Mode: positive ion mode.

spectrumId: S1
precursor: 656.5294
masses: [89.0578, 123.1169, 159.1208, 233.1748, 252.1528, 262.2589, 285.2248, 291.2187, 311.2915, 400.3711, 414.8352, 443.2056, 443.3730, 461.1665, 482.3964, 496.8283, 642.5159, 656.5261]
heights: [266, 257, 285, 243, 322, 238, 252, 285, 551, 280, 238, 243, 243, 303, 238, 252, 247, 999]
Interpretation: Best ion formula, uncertain: C34H74NO10+. This scan alone may not settle the call. Much of the strong signal is not assigned to this ion. RT 495 s.

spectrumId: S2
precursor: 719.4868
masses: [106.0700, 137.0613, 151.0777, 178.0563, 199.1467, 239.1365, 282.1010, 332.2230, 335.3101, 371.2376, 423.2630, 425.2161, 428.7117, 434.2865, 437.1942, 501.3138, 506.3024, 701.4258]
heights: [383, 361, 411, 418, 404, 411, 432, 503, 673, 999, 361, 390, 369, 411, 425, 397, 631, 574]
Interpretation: Best ion formula, uncertain: C36H72NaO12+. Another ion of the same compound would help confirm this. Much of the strong signal is not assigned to this ion. RT 325 s.

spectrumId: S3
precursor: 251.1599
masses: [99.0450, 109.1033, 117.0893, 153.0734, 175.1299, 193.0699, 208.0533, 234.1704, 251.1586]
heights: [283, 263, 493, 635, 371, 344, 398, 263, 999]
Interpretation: Best ion formula, uncertain: C10H23N2O5+. Another ion of the same compound would help confirm this. Much of the strong signal is not assigned to this ion. RT 208 s.

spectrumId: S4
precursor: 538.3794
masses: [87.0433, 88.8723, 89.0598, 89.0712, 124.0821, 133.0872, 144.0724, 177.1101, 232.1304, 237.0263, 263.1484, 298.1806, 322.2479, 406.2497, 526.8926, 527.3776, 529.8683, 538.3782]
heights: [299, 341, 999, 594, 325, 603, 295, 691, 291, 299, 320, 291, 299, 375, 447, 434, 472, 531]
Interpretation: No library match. Formula: undetermined. Low-mass fragments fit 89.0712 C3H9N2O+, 89.0598 C4H9O2+, 87.0433 C4H7O2+. RT 478 s.

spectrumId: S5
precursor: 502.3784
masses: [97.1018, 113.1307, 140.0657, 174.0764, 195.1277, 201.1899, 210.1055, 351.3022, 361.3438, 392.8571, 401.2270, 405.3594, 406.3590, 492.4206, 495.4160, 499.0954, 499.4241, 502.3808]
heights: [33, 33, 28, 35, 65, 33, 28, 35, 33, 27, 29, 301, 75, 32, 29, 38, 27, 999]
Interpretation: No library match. Formula: undetermined. Low-mass fragments fit 97.1018 C7H13+. RT 455 s.

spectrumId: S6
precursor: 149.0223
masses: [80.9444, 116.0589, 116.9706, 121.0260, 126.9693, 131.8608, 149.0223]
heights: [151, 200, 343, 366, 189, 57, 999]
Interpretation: Best ion formula, uncertain: C8H5O3+. This scan alone may not settle the call. RT 521 s.

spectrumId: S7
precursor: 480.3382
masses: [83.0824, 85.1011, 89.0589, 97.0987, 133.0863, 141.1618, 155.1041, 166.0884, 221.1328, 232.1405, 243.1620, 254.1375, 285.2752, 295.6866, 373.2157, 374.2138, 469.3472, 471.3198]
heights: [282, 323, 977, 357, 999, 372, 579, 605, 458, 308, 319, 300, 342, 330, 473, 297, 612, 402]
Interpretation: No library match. Formula: undetermined. Low-mass fragments fit 89.0589 C4H9O2+, 85.1011 C6H13+. RT 443 s.

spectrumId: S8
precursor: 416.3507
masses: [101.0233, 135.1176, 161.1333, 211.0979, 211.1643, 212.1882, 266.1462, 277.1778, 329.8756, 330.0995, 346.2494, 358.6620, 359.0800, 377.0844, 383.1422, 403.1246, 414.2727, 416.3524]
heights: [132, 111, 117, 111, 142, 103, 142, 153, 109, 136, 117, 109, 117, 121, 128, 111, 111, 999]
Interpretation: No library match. Formula: undetermined. Low-mass fragments fit 161.1333 C12H17+, 135.1176 C10H15+, 101.0233 C4H5O3+. RT 220 s.

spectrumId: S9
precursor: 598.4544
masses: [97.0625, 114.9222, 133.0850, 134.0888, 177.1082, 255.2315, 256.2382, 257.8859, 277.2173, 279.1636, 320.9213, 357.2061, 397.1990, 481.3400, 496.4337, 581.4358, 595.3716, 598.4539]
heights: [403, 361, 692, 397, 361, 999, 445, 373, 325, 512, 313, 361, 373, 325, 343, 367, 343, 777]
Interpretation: The ion is C30H64NO10+. This scan alone may not settle the call. RT 431 s.

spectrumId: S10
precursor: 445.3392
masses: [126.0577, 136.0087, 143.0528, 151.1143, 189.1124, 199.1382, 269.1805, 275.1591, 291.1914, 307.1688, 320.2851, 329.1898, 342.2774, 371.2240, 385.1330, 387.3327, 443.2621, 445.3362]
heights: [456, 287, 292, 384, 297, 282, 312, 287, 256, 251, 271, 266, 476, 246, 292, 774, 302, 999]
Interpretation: Best ion formula, uncertain: C25H46N2NaO3+. Another ion of the same compound would help confirm this. Much of the strong signal is not assigned to this ion. RT 348 s.

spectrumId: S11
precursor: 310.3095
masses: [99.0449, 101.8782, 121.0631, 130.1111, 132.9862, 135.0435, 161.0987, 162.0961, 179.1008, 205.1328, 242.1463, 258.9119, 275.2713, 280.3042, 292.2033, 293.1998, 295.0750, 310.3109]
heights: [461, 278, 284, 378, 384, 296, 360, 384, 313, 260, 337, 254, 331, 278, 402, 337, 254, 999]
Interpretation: Best ion formula, uncertain: C20H40NO+. Another ion of the same compound would help confirm this. Much of the strong signal is not assigned to this ion. RT 373 s.

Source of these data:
Organism or sample type: Homo sapiens
Acquired on: maXis
Treatment: personal products resumed
Time: week 9
Clinical group: healthy
Method: C18 positive ESI, maXis Q-TOF
Material: skin swab, Foot
Project: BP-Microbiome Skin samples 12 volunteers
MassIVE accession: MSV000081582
